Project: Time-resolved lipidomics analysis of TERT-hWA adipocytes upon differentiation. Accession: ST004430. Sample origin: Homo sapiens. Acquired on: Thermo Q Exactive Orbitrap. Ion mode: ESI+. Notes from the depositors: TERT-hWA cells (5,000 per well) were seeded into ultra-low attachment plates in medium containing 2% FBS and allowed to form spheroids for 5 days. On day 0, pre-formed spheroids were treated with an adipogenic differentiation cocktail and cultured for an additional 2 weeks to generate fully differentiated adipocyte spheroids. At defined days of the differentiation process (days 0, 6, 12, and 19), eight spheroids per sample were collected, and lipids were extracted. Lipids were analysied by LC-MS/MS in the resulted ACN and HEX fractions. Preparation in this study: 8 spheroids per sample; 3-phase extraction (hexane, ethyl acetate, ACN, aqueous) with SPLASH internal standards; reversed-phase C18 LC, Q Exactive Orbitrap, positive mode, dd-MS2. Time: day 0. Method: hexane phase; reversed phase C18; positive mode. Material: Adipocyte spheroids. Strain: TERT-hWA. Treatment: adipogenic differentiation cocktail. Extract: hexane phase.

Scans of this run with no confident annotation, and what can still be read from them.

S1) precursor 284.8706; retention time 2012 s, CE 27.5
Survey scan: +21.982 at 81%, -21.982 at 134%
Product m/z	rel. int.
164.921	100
Reads as inorganic or metal-containing ion. Confidence 0.80.

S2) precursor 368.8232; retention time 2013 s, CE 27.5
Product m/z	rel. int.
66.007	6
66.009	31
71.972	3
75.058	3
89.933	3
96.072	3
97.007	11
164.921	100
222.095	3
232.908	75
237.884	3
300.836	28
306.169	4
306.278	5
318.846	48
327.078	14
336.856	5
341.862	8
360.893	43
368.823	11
Reads as inorganic or metal-containing ion. Confidence 0.80. The spectrum may be mixed.

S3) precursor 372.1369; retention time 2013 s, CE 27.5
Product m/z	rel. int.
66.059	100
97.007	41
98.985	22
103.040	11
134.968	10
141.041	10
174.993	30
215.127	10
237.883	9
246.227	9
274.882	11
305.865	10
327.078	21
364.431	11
By mass alone: 103.040 C4H7O3+. The spectrum may be mixed.

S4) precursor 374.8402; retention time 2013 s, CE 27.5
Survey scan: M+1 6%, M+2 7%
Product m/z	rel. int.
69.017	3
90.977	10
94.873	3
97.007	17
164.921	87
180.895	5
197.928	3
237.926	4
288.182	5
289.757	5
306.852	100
Reads as inorganic or metal-containing ion. Confidence 0.80.

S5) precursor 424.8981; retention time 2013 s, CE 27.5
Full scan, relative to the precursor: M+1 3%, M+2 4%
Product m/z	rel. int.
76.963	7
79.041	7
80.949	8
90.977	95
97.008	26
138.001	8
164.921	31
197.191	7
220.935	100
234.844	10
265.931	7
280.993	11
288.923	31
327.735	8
Reads as inorganic or metal-containing ion. A better scan would help confirm this. Confidence 0.78.

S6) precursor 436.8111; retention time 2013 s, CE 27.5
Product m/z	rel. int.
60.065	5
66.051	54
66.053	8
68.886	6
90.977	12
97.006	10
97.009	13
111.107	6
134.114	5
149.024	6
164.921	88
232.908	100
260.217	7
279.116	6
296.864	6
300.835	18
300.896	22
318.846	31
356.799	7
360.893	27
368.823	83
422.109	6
Reads as inorganic or metal-containing ion. Confidence 0.80. The spectrum may be mixed.

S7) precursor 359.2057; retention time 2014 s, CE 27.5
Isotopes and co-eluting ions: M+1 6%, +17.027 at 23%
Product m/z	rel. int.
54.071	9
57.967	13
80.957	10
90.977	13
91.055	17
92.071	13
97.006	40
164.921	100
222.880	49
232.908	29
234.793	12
Best ion formula, uncertain: C21H28NO4+. The selected precursor is its M+1 isotope peak.

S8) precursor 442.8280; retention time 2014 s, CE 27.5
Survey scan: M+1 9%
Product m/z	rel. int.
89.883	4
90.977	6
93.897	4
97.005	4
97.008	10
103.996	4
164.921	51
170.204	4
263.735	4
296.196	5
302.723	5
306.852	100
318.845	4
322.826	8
Reads as inorganic or metal-containing ion. Confidence 0.80.
